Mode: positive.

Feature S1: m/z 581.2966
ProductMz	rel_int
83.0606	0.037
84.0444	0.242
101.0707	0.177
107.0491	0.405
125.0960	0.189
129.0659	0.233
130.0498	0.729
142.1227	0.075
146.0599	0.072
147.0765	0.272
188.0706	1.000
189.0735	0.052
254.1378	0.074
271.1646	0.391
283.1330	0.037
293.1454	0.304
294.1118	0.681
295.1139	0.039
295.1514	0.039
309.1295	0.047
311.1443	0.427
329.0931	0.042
Small ions: 147.0765 C5H11N2O3+, 130.0498 C5H8NO3+, 129.0659 C5H9N2O2+, 107.0491 C7H7O+, 84.0444 C4H6NO+. Observed at 192 s.

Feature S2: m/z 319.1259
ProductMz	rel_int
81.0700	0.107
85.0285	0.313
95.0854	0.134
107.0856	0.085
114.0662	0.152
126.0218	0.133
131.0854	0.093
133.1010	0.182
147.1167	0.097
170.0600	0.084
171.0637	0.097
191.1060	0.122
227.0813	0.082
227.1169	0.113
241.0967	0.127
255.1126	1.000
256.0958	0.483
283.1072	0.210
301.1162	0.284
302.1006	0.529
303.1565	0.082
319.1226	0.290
Precursor loses NH3 to 302.1006, H2O to 301.1162. Likely formula C14H20N2O5 ([M+Na]+, ion C14H20N2NaO5+). This scan alone may not settle the call. Observed at 195 s.

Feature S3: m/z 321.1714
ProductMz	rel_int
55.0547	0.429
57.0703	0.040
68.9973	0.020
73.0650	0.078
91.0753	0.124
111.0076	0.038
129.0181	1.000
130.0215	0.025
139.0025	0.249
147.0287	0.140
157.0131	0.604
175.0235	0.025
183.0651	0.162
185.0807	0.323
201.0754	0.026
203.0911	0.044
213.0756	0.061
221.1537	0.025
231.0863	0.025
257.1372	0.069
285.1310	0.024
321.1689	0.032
Small ions: 91.0753 C4H11O2+, 73.0650 C4H9O+, 55.0547 C4H7+. Observed at 212 s.

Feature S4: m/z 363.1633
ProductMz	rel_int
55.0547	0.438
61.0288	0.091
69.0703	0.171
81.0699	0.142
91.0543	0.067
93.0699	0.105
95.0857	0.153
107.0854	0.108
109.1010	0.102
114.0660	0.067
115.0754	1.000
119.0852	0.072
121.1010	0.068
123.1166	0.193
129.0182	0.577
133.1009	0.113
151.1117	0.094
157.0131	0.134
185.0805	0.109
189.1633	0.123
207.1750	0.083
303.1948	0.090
Small ions: 123.1166 C9H15+, 115.0754 C6H11O2+, 95.0857 C7H11+, 69.0703 C5H9+, 55.0547 C4H7+. Tentative formulas, best first: C16H27O9+ (score 0.45, explains 96%). Observed at 246 s.

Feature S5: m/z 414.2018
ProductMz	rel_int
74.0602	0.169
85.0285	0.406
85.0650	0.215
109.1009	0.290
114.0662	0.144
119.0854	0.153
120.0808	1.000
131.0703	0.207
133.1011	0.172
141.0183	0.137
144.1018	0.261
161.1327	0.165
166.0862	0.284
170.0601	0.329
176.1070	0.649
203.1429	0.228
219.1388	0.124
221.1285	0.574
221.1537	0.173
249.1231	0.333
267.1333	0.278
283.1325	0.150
Main product ions: 176.1070 C11H14NO+, 120.0808 C8H10N+. Tentatively Phe-Thr-Phe, CC(O)C(NC(=O)C(N)Cc1ccccc1)C(=O)NC(Cc1ccccc1)C(=O)O or a related isomer (C22H27N3O5, [M+H]+). Observed at 189 s.
Chance of each structure for C22H27N3O5 [M+H]+: Phe-Thr-Phe, CC(O)C(NC(=O)C(N)Cc1ccccc1)C(=O)NC(Cc1ccccc1)C(=O)O, p=0.37; Thr-Phe-Phe, CC(O)C(N)C(=O)NC(Cc1ccccc1)C(=O)NC(Cc1ccccc1)C(=O)O, p=0.06; not listed, p=0.57

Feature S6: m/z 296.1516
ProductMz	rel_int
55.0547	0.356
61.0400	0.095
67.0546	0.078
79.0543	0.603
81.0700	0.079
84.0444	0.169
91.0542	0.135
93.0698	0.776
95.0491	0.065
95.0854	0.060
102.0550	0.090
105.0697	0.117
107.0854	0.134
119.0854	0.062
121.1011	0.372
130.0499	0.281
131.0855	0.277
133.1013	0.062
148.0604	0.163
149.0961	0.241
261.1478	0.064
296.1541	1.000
Small ions: 131.0855 C10H11+, 121.1011 C9H13+, 93.0698 C7H9+, 79.0543 C6H7+, 55.0547 C4H7+. Tentative formulas, best first: C12H26NO5S+ (score 0.72, explains 93%). Observed at 251 s.

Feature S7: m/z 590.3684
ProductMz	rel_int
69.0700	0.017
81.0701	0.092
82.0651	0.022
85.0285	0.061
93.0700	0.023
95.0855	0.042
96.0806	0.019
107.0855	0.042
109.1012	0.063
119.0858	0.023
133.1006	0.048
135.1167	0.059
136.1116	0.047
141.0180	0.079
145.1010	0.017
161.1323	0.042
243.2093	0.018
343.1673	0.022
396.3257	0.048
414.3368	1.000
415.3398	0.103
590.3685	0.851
Precursor loses C6H8O6 to 414.3368. Likely formula C33H51NO8 ([M+H]+, ion C33H52NO8+). Observed at 250 s.

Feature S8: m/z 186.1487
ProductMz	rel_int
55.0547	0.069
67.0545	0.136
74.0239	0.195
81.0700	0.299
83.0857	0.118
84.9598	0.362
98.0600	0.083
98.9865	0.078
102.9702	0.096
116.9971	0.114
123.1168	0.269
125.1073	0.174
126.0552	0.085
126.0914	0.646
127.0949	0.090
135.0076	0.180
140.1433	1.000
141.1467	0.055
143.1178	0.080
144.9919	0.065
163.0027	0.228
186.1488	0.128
Precursor loses CH2O2 to 140.1433. Likely formula C10H19NO2 ([M+H]+, ion C10H20NO2+). Class: Carboxylic acids and derivatives. Observed at 184 s.

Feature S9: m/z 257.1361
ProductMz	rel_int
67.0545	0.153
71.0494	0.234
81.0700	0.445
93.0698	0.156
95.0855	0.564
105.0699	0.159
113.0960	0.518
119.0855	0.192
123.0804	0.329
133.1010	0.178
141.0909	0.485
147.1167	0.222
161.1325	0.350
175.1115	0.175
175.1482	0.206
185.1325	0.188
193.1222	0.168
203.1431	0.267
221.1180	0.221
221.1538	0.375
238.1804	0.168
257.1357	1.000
Small ions: 147.1167 C11H15+, 113.0960 C7H13O+, 95.0855 C7H11+, 81.0700 C6H9+, 71.0494 C4H7O+. Observed at 209 s.

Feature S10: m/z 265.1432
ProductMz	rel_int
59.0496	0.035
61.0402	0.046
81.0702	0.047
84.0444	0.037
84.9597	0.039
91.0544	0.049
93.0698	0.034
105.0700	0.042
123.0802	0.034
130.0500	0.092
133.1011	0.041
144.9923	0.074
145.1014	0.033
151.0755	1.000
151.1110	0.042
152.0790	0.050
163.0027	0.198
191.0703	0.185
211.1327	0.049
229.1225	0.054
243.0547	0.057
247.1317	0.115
Precursor loses H2O to 247.1317. Tentatively Gamma-CEHC, Cc1c(O)cc2c(c1C)OC(C)(CCC(=O)O)CC2 or a related isomer (C15H20O4, [M+H]+). Observed at 183 s.
Chance of each structure for C15H20O4 [M+H]+: Gamma-CEHC, Cc1c(O)cc2c(c1C)OC(C)(CCC(=O)O)CC2, p=0.29; Cc1cc(O)c(C)c2c1OC(C)(CCC(=O)O)CC2, p=0.12; not listed, p=0.59

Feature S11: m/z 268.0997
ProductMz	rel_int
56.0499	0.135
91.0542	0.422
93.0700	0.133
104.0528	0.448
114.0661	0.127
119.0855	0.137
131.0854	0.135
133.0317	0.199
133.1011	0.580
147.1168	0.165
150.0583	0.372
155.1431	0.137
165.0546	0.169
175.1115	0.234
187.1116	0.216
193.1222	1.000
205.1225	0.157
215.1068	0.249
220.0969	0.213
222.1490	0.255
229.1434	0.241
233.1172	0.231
Precursor loses CH4S to 220.0969. Fragments: 193.1222 C12H17O2+, 133.1011 C10H13+. Tentatively N-phenylacetyl-methionine, CSCCC(NC(=O)Cc1ccccc1)C(=O)O or a related isomer (C13H17NO3S, [M+H]+). Class: Carboxylic acids and derivatives. Observed at 218 s.
Chance of each structure for C13H17NO3S [M+H]+: N-phenylacetyl-methionine, CSCCC(NC(=O)Cc1ccccc1)C(=O)O, p=0.13; not listed, p=0.87

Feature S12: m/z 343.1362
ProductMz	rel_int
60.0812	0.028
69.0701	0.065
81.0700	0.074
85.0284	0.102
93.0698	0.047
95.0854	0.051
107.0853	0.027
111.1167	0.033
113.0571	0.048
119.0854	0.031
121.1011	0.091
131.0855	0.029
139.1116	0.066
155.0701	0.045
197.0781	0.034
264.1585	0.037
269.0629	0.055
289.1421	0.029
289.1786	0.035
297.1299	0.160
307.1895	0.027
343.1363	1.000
Precursor loses CH2O2 to 297.1299, C6H10O4 to 197.0781. Small ions: 139.1116 C9H15O+, 121.1011 C9H13+, 85.0284 C4H5O2+, 81.0700 C6H9+, 69.0701 C5H9+. Observed at 213 s.

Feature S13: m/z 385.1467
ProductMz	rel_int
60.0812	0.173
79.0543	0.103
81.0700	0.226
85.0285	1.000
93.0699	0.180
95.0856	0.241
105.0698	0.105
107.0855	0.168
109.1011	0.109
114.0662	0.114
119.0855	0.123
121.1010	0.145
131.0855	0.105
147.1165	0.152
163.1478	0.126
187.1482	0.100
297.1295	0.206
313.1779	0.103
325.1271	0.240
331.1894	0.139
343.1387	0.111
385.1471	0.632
Precursor loses C2H4O2 to 325.1271. Small ions: 95.0856 C7H11+, 93.0699 C7H9+, 85.0285 C4H5O2+, 81.0700 C6H9+, 60.0812 C3H10N+. Tentative formulas, best first: C14H21N6O7+ (score 0.22, explains 92%). Observed at 246 s.

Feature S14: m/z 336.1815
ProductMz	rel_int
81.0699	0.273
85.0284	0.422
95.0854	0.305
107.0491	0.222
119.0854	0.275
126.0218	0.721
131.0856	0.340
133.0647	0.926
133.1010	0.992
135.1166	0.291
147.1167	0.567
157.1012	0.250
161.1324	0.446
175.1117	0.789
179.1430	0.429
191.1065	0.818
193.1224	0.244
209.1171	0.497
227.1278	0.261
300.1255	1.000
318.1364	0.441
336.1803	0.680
The ion is C18H26NO5+. Observed at 195 s.

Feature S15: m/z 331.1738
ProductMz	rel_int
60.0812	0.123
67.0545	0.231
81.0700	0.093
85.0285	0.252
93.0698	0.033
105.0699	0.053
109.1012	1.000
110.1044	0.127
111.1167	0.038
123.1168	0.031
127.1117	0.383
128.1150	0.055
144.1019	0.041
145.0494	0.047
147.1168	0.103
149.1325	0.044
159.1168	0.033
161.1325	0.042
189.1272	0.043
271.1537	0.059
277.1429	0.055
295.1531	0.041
Tentative composition C16H27O7+. This ion alone may not settle the call. Observed at 207 s.

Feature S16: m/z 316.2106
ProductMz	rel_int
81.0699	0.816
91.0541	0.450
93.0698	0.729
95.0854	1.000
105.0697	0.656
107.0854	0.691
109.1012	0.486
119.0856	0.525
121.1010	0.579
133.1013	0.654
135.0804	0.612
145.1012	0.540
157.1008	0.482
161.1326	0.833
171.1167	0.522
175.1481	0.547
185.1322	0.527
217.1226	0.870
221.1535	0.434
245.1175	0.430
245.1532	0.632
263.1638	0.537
Likely formula C16H26O5 ([M+NH4]+, ion C16H30NO5+). This scan alone may not settle the call. Observed at 227 s.

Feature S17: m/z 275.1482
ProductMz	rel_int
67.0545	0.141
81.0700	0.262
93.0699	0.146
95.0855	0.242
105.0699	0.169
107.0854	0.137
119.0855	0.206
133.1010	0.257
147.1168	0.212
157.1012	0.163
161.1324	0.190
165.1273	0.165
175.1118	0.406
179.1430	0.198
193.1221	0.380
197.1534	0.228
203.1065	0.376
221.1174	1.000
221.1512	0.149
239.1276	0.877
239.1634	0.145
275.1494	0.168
Precursor loses 2 H2O to 239.1276, 3 H2O to 221.1174, C6H12O6 to 95.0855. Likely formula C13H22O6 ([M+H]+, ion C13H23O6+). Observed at 200 s.

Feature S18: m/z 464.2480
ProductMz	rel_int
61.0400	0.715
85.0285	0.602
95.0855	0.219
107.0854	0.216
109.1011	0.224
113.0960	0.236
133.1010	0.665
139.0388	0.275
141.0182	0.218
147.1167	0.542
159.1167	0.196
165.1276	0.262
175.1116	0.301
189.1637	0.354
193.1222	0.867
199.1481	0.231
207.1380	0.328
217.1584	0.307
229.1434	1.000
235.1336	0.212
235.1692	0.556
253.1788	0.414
Tentative composition C21H38NO10+. Observed at 215 s.

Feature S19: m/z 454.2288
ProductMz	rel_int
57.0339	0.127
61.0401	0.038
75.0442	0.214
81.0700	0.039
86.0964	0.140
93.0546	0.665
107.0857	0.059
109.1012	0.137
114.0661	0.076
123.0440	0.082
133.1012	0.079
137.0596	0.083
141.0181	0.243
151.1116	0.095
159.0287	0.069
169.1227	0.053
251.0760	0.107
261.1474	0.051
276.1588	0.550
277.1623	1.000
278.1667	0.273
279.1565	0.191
Small ions: 109.1012 C8H13+, 93.0546 C3H9O3+, 86.0964 C5H12N+, 75.0442 C3H7O2+, 57.0339 C3H5O+. Tentative formulas, best first: C20H32N5O7+ (score 0.09, explains 94%). Observed at 210 s.

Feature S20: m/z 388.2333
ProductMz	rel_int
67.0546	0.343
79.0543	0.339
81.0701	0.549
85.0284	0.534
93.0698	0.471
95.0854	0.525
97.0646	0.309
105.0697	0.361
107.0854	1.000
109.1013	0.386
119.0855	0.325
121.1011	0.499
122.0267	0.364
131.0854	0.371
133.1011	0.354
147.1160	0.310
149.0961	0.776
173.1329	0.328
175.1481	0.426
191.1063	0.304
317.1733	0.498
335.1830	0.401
Small ions: 149.0961 C10H13O+, 107.0854 C8H11+, 95.0854 C7H11+, 85.0284 C4H5O2+, 81.0701 C6H9+. Tentative formulas, best first: C19H34NO7+ (score 0.63, explains 87%). Observed at 242 s.

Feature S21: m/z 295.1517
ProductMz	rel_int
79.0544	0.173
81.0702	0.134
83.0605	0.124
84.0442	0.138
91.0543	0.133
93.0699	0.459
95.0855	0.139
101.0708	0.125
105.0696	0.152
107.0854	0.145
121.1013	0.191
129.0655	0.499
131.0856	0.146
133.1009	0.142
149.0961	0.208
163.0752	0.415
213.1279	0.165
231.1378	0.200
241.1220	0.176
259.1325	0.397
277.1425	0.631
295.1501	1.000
Precursor loses H2O to 277.1425. Small ions: 129.0655 C5H9N2O2+, 121.1013 C9H13+, 105.0696 C8H9+, 93.0699 C7H9+, 79.0544 C6H7+. Observed at 218 s.

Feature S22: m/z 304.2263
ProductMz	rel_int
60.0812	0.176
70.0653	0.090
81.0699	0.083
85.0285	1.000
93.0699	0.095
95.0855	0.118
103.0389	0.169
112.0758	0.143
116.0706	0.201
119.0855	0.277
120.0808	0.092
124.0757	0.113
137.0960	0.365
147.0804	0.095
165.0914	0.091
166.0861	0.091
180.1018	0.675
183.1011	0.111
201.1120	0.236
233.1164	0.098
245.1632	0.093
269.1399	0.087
Tentative composition C19H30NO2+. Observed at 187 s.
Chance of each structure for C19H29NO2 [M+H]+: CC12CCNC(=O)C=C1CCC1C2CCC2(C)C(O)CCC12, p=0.14; CN1C(=O)C=CC2(C)C3CCC4(C)C(O)CCC4C3CCC12, p=0.07; not listed, p=0.79

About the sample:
Sample origin: Homo sapiens
MS platform: Q Exactive
Sample metadata: method: C18 RP-UHPLC, positive mode, Q Exactive; material: urine; clinical group: no diabetes, overweight
Dataset: IIN - Seed Urine Data
Tags: Urine, Diabetes, Human
